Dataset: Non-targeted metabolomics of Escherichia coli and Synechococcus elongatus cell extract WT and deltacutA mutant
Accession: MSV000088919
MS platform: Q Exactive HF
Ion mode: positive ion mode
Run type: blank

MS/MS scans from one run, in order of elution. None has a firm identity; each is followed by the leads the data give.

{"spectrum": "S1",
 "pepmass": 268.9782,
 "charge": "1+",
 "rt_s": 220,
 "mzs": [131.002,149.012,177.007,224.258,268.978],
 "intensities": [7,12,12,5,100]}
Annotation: Reads as siloxane background ion. This scan alone may not settle the call.

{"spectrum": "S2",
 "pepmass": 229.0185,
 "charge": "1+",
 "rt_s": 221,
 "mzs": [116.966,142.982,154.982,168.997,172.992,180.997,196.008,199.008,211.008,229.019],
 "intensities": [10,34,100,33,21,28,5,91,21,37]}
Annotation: Neutral losses: H2O to 211.008, CH2O to 199.008, C2H4O2 to 168.997.

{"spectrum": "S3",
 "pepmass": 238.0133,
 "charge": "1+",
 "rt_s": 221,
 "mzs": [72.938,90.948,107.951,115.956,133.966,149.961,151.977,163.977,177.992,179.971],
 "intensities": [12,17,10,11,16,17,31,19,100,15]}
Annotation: Reads as inorganic or metal-containing ion.

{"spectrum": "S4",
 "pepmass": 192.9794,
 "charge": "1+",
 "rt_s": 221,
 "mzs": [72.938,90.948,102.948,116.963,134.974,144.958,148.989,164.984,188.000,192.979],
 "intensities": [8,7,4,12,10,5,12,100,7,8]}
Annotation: Reads as inorganic or metal-containing ion.

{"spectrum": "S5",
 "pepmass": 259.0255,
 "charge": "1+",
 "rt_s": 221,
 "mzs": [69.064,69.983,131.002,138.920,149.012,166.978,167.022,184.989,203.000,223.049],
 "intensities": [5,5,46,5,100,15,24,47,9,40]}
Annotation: Reads as metal adduct ion.

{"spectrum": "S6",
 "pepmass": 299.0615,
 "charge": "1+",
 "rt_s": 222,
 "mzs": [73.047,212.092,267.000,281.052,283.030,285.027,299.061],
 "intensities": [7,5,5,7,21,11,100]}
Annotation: Reads as metal adduct ion.

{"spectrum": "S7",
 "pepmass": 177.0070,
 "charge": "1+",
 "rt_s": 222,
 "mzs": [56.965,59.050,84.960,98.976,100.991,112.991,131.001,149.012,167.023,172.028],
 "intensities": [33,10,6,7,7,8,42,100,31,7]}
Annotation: Reads as calcium adduct ion (CaC4H9O5+).

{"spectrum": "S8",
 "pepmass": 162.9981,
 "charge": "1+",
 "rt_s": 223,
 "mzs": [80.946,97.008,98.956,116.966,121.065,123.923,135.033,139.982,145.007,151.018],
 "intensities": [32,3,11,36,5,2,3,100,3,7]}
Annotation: Reads as inorganic or metal-containing ion.

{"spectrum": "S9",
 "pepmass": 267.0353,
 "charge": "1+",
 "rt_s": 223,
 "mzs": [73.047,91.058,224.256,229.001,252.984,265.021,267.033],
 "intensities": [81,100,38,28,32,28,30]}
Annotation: Reads as siloxane background ion. This scan alone may not settle the call.

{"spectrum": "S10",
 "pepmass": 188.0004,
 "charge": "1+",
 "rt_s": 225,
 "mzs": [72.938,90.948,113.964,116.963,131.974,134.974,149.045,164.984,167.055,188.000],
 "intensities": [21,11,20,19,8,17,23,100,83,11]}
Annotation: Reads as inorganic or metal-containing ion.

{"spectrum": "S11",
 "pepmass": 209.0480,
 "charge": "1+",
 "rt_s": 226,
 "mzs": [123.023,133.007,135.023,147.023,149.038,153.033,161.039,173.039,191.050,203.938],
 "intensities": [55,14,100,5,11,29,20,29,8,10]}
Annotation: Reads as calcium adduct ion (CaC9H13O3+).

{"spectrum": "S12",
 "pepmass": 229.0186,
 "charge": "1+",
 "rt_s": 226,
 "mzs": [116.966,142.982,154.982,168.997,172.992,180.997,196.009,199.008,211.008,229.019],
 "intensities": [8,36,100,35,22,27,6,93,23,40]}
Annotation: Neutral losses: H2O to 211.008, CH2O to 199.008, C2H4O2 to 168.997.

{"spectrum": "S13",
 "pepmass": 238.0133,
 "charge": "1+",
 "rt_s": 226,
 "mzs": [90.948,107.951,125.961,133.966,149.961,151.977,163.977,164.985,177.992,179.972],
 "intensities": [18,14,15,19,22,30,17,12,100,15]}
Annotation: Reads as inorganic or metal-containing ion.

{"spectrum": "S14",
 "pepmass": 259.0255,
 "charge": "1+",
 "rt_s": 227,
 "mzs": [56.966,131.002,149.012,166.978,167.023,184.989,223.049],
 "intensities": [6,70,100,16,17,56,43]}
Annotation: Reads as metal adduct ion.

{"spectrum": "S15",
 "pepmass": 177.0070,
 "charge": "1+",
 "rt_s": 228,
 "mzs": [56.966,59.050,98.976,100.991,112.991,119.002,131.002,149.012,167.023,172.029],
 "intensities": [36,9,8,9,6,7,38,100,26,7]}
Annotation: Reads as calcium adduct ion (CaC4H9O5+).

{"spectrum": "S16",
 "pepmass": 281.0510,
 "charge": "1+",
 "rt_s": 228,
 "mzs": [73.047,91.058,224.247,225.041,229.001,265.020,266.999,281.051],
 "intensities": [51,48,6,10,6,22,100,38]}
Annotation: Reads as siloxane background ion.

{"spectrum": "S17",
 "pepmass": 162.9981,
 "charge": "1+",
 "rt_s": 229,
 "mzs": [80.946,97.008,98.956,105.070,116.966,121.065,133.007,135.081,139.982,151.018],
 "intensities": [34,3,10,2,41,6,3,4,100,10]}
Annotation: Reads as inorganic or metal-containing ion.

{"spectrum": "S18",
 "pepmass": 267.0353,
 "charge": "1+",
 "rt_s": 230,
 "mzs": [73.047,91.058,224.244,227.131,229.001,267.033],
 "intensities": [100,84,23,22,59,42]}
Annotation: Reads as metal adduct ion. This scan alone may not settle the call.

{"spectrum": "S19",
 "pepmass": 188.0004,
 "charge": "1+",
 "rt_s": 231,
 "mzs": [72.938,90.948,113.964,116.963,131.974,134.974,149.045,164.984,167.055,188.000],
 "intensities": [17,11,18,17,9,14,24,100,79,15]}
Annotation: Reads as inorganic or metal-containing ion.

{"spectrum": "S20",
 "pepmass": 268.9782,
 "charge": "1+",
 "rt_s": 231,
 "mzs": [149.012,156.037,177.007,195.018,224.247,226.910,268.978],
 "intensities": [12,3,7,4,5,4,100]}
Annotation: Reads as siloxane background ion. This scan alone may not settle the call.

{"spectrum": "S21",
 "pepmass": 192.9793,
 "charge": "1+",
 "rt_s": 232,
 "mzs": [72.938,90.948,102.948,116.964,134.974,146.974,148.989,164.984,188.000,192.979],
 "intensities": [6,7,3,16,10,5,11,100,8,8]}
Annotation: Reads as inorganic or metal-containing ion.

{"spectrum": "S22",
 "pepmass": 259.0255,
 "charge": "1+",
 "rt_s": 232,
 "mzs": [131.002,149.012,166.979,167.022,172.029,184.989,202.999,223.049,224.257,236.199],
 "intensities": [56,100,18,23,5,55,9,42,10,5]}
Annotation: Reads as metal adduct ion.

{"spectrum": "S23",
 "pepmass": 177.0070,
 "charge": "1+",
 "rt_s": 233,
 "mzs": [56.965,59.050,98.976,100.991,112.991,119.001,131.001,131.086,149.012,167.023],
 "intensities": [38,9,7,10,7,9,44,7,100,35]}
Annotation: Reads as calcium adduct ion (CaC4H9O5+).

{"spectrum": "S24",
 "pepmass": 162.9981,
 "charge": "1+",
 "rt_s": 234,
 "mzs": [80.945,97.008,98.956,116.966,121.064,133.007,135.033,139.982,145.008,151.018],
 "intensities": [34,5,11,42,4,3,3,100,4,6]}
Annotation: Reads as inorganic or metal-containing ion.

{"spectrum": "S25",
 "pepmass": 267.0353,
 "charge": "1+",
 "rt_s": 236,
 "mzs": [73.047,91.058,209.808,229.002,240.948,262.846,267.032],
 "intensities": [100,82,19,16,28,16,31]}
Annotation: Reads as metal adduct ion. This scan alone may not settle the call.

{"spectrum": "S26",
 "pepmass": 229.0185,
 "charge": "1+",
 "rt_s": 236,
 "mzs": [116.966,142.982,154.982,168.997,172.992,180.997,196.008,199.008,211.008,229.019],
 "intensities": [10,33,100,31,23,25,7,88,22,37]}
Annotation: Neutral losses: H2O to 211.008, CH2O to 199.008, C2H4O2 to 168.997.

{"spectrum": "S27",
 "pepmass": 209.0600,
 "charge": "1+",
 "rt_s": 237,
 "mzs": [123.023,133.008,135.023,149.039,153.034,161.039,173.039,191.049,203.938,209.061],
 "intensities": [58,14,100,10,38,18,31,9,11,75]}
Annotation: Neutral losses: 2 H2O to 173.039, C2H4O2 to 149.039. Ranked ion formulas (unconfirmed): C14H9O2+, score 0.89.

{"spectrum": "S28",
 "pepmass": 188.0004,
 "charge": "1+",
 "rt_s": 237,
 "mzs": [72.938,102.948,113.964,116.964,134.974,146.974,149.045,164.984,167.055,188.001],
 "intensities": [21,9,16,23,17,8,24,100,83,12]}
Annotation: Reads as inorganic or metal-containing ion.

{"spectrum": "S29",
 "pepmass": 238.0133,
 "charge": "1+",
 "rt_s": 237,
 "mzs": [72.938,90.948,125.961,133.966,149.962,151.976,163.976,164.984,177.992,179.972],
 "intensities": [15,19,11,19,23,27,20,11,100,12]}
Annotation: Reads as inorganic or metal-containing ion.

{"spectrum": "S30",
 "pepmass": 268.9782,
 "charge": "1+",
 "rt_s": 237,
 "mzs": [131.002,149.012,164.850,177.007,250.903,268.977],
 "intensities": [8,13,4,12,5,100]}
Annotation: Reads as siloxane background ion. This scan alone may not settle the call.

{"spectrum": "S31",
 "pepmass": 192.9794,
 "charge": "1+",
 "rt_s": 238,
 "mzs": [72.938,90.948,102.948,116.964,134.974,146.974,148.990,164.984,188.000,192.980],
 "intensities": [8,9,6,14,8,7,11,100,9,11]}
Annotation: Reads as inorganic or metal-containing ion.

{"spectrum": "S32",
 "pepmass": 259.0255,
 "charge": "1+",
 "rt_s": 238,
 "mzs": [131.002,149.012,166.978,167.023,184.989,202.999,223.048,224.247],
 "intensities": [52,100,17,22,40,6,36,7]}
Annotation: Reads as metal adduct ion.

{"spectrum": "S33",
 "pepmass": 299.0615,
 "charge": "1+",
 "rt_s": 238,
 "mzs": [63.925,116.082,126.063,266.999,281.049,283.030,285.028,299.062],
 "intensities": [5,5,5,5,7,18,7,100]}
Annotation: Reads as metal adduct ion.

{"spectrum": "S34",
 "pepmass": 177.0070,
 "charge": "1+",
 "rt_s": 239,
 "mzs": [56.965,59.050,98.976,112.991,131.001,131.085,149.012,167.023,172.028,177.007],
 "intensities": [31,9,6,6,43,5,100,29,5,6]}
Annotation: Reads as calcium adduct ion (CaC4H9O5+).
